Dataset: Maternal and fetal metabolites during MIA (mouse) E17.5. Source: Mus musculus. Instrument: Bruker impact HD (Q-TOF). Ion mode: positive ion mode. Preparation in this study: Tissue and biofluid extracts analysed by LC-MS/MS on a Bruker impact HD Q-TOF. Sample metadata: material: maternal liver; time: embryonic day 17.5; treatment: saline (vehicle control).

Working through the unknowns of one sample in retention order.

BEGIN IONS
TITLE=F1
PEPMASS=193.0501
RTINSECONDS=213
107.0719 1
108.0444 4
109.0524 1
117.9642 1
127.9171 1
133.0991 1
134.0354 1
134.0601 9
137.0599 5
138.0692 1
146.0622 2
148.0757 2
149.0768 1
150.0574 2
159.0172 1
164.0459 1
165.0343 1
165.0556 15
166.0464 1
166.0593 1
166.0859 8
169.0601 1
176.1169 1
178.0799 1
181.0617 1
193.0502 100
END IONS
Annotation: Ion formula probably C10H9O4+. This scan alone may not settle the call.

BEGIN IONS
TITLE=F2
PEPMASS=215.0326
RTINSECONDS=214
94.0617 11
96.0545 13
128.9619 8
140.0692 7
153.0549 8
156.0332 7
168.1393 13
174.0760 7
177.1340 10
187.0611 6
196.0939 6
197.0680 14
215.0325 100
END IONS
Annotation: Ion formula probably C10H8NaO4+. Another ion of the same compound would help confirm this.

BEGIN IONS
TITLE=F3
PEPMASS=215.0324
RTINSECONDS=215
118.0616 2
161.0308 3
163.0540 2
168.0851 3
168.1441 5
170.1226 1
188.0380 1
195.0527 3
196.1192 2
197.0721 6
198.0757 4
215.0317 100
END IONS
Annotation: Ion formula probably C10H8NaO4+. Another ion of the same compound would help confirm this.

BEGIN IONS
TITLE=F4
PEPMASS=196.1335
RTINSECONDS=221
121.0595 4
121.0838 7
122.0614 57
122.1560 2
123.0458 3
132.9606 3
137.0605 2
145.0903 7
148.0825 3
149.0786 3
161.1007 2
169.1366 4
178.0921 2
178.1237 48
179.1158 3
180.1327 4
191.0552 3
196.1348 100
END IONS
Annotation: Ion formula probably C11H18NO2+.

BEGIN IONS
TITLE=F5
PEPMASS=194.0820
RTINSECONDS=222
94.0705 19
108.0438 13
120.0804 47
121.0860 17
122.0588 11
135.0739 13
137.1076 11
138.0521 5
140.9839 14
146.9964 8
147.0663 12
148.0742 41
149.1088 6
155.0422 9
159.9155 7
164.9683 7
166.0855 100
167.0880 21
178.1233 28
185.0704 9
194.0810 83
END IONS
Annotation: Ion formula probably C10H12NO3+.

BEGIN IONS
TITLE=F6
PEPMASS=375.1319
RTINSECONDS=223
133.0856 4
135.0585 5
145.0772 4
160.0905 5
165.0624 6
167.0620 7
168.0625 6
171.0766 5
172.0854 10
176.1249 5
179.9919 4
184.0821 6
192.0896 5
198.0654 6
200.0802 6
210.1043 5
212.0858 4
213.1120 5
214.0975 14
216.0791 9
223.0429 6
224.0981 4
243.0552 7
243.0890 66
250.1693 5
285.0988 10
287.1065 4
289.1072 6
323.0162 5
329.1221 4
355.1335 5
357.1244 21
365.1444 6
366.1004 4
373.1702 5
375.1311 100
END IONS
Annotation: Ion formula probably C17H19N4O6+. Class: Pteridines and derivatives.
Peak formulas, by exact mass: m/z 133.0856 C6H13O3+ | m/z 145.0772 C9H9N2+ | m/z 168.0625 C3H10N3O5+ | m/z 171.0766 C7H11N2O3+ | m/z 214.0975 C12H12N3O+ | m/z 216.0791 C13H12O3+• | m/z 243.0890 C12H11N4O2+ | m/z 285.0988 C14H13N4O3+ (C3H6O3 lost) | m/z 375.1311 precursor
Chance of each structure for C17H18N4O6 [M+H]+: Vitamin B2 aldehyde, Cc1cc2nc3c(=O)[nH]c(=O)nc-3n(CC(O)C(O)C(O)C=O)c2cc1C (0.20) | 1-(a-ribofuranosyl)-lumichrome, Cc1cc2nc3c(=O)[nH]c(=O)n(C4OC(CO)C(O)C4O)c3nc2cc1C (0.07) | Cc1cc2nc3c(=O)[nH]c(=O)nc-3n(CC3OC(O)C(O)C3O)c2cc1C (0.04) | Cc1cc2nc3c(=O)n(C4OC(CO)C(O)C4O)c(=O)nc-3[nH]c2cc1C (in silico) (0.03) | something else (0.66)

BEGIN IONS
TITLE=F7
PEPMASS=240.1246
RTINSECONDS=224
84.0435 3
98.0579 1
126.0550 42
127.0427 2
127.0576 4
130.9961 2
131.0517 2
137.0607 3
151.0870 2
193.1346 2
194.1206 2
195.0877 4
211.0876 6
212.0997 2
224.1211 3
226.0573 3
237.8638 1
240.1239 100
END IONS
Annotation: Ranked ion formulas (unconfirmed): C12H18NO4+ (score 0.28, explains 30%). Fragments with one fitting formula: 137.0607 C8H9O2+.

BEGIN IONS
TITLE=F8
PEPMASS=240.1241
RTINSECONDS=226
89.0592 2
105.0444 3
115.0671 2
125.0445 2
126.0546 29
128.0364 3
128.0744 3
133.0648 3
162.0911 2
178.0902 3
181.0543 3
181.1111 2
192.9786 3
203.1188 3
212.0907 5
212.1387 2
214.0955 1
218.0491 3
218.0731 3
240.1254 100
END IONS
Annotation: Ranked ion formulas (unconfirmed): C12H18NO4+ (score 0.18, explains 29%). Fragments with one fitting formula: 105.0444 C6H5N2+, 89.0592 C4H9O2+.

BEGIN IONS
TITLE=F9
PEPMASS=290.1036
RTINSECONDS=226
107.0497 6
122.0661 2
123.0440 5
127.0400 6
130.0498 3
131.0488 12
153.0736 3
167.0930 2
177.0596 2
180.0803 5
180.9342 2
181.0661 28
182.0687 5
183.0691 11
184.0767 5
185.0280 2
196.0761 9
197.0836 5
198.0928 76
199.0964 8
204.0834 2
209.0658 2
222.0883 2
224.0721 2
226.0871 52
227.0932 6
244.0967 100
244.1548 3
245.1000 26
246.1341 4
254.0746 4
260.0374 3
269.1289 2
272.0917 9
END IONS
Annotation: C15H16NO5+; most likely C15H15NO5 as [M+H]+. No structure assigned.
Peak formulas, by exact mass: m/z 107.0497 C7H7O+ | m/z 123.0440 C7H7O2+ | m/z 127.0400 C6H7O3+ | m/z 131.0488 C9H7O+ | m/z 180.0803 C13H10N+ | m/z 181.0661 C13H9O+ | m/z 183.0691 C12H9NO+• | m/z 184.0767 C12H10NO+ | m/z 196.0761 C13H10NO+ (C2H6O4 lost) | m/z 226.0871 C14H12NO2+ (CH2O2 + H2O lost) | m/z 244.0967 C14H14NO3+ (CH2O2 lost) | m/z 272.0917 C15H14NO4+ (H2O lost)

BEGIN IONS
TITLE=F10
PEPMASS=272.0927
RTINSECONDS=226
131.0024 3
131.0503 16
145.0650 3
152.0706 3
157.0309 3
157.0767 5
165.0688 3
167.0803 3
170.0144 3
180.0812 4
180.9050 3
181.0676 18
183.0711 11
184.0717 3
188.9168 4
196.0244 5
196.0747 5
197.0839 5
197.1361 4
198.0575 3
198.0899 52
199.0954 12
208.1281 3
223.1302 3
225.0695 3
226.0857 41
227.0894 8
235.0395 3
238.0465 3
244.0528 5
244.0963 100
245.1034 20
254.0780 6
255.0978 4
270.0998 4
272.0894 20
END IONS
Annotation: Ion formula C15H14NO4+; adduct and structure open. This scan alone may not settle the call.
Peak formulas, by exact mass: m/z 131.0503 C9H7O+ | m/z 226.0857 C14H12NO2+ (CH2O2 lost) | m/z 244.0963 C14H14NO3+ (CO lost) | m/z 272.0894 precursor

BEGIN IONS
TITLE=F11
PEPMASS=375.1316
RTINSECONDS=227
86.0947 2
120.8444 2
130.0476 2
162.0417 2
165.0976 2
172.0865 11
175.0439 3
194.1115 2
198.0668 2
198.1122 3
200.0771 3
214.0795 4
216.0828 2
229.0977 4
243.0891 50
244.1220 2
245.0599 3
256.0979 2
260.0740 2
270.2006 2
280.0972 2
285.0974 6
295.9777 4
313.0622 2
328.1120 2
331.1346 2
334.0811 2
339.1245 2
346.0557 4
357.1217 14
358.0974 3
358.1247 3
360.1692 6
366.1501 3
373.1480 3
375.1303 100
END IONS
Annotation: C17H19N4O6+; most likely C17H18N4O6 as [M+H]+. No structure assigned. Class: Pteridines and derivatives.
Peak formulas, by exact mass: m/z 172.0865 C10H10N3+ | m/z 198.0668 C11H8N3O+ | m/z 229.0977 C13H13N2O2+ | m/z 256.0979 C15H14NO3+ | m/z 285.0974 C14H13N4O3+ (C3H6O3 lost) | m/z 357.1217 C17H17N4O5+ (H2O lost) | m/z 375.1303 precursor
Chance of each structure for C17H18N4O6 [M+H]+: 1-(a-ribofuranosyl)-lumichrome, Cc1cc2nc3c(=O)[nH]c(=O)n(C4OC(CO)C(O)C4O)c3nc2cc1C (0.21) | Vitamin B2 aldehyde, Cc1cc2nc3c(=O)[nH]c(=O)nc-3n(CC(O)C(O)C(O)C=O)c2cc1C (0.11) | Cc1cc2nc3c(=O)[nH]c(=O)nc-3n(CC3OC(O)C(O)C3O)c2cc1C (0.06) | Cc1cc2nc3c(=O)n(C4OC(CO)C(O)C4O)c(=O)nc-3[nH]c2cc1C (in silico) (0.03) | something else (0.59)

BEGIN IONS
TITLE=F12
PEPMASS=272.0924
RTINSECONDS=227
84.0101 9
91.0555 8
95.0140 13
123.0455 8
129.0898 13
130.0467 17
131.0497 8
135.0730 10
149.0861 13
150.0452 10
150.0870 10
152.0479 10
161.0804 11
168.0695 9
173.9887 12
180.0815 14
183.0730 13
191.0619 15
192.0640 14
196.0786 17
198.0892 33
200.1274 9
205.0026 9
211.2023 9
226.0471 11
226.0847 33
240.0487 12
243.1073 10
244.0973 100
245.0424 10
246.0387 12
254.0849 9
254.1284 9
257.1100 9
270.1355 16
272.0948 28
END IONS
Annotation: Ion formula C15H14NO4+; adduct and structure open.

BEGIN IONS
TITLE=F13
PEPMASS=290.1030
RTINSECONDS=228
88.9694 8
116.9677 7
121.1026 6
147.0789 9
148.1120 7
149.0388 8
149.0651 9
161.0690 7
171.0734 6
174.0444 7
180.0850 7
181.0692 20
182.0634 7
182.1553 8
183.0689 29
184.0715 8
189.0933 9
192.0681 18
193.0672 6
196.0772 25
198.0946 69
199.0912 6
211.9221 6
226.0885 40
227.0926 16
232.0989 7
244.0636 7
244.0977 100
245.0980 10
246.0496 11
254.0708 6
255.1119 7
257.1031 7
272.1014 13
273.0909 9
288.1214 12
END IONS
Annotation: Ion formula probably C15H16NO5+.

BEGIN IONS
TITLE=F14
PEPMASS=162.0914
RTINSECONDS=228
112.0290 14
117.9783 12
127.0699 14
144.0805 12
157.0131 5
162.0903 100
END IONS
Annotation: C10H12NO+; most likely C10H11NO as [M+H]+. No structure assigned.

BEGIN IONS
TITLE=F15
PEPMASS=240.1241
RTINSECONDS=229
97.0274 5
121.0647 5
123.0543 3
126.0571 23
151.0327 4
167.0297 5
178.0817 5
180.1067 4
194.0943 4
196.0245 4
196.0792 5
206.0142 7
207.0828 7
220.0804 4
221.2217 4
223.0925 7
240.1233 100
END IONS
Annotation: Ion formula probably C12H18NO4+. Another ion of the same compound would help confirm this.

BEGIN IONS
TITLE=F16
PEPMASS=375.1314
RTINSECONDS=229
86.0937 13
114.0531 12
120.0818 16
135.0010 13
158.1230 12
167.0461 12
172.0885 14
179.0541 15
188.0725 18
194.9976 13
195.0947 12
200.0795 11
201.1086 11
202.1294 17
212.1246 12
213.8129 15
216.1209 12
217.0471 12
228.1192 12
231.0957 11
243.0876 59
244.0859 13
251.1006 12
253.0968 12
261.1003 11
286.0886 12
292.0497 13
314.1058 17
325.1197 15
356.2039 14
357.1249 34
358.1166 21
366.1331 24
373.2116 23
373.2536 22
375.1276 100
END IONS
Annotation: Precursor loses C5H8O4 to 243.0876. Fragments with one fitting formula: 120.0818 C8H10N+.
